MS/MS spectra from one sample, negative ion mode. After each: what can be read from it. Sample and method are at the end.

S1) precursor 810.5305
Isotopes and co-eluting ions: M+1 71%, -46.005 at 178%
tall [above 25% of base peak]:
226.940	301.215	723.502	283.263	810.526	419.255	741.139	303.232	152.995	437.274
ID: Assigned ions: 303.232 C20H31O2-, 152.995 C3H6O5P-. Composition C44H77NO10P-; not identified further. Elutes at 18.1 min. Energy setting: 25.

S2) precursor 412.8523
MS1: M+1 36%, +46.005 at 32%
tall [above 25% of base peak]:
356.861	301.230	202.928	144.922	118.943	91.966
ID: Likely inorganic or metal-containing ion. (p = 0.65). Elutes at 17.6 min. Energy setting: 25.

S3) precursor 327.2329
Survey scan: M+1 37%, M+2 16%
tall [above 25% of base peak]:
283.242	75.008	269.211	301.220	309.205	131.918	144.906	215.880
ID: Neutral losses: CO2 to 283.242. Composition C22H31O2-; not identified further. This scan alone may not settle the call. Elutes at 18.0 min. Energy setting: 25.

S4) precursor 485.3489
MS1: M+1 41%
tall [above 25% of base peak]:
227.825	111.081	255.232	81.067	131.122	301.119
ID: Composition C27H49O7-; not identified further. This scan alone may not settle the call. Some main peaks are unassigned, so the spectrum may be mixed. Elutes at 17.9 min. Energy setting: 25.

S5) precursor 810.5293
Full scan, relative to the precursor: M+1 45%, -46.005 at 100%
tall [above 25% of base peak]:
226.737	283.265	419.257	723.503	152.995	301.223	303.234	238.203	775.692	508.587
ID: Fragments: 419.257 C21H40O6P-, 283.265 C18H35O2-, 152.995 C3H6O5P-. Composition C44H77NO10P-; not identified further. Elutes at 17.7 min. Energy setting: 25.

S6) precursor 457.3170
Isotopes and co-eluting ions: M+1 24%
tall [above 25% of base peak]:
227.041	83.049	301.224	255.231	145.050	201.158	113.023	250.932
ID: Tentative composition C25H45O7-. Elutes at 18.2 min. Energy setting: 25.

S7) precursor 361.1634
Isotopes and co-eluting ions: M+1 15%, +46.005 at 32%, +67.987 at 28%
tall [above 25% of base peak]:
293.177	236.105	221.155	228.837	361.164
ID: Ion C18H26NaO6-, likely [M-H+HCOONa]- of C17H26O4; structure open. This ion alone may not settle the call. (p = 0.89). Elutes at 18.1 min. Energy setting: 25.

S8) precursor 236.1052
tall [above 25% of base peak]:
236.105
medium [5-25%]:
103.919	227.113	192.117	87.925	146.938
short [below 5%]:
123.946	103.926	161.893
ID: Likely inorganic or metal-containing ion. (p = 0.80). Elutes at 18.2 min. Energy setting: 25.

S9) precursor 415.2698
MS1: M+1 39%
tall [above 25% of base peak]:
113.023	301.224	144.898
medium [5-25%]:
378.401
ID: Tentative composition C22H39O7-. This scan alone may not settle the call. Elutes at 18.2 min. Energy setting: 25.

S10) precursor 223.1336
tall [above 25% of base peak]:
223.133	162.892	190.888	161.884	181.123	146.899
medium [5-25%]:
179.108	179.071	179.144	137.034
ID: Neutral losses: C2H2O to 181.123. Formula: undetermined. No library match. The spectrum may be mixed. Elutes at 17.7 min. Energy setting: 25.

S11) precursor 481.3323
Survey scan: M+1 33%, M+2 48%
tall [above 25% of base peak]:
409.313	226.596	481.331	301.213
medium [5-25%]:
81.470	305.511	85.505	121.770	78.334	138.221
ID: Tentative composition C31H45O4-. This scan alone may not settle the call. Some main peaks are unassigned, so the spectrum may be mixed. Elutes at 17.7 min. Energy setting: 25.

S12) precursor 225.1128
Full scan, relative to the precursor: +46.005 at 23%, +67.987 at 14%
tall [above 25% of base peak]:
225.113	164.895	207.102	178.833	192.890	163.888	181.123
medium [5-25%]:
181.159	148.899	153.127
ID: Neutral losses: H2O to 207.102, CO2 to 181.123. Formula: undetermined. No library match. Elutes at 18.0 min. Energy setting: 25.

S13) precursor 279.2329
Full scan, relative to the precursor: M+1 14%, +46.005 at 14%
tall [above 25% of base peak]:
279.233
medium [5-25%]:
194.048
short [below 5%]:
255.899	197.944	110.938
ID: Tentative composition C18H31O2-. Possibly formed in the source. Elutes at 18.1 min. Energy setting: 25.

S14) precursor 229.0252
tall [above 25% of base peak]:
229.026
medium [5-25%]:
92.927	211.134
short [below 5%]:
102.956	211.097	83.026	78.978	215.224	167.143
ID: Likely inorganic or metal-containing ion. This scan alone may not settle the call. (p = 0.78) The spectrum may be mixed. Elutes at 17.5 min. Energy setting: 25.

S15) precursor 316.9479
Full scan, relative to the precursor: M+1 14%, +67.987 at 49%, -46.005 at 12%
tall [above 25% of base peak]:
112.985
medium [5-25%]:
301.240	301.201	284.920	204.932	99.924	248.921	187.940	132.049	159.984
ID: Likely inorganic or metal-containing ion. (p = 0.65). Elutes at 18.1 min. Energy setting: 25.

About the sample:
Sample origin: Mus musculus
Instrument: Thermo Q Exactive Plus Orbitrap
Study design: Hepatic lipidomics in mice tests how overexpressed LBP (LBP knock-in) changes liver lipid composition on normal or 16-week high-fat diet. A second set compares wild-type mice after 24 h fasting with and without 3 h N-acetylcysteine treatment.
Sample: method: negative mode, reversed phase C18; treatment: 24 h fasting then N-acetylcysteine; material: liver; genotype: wild type; time: 3 h NAC
Title: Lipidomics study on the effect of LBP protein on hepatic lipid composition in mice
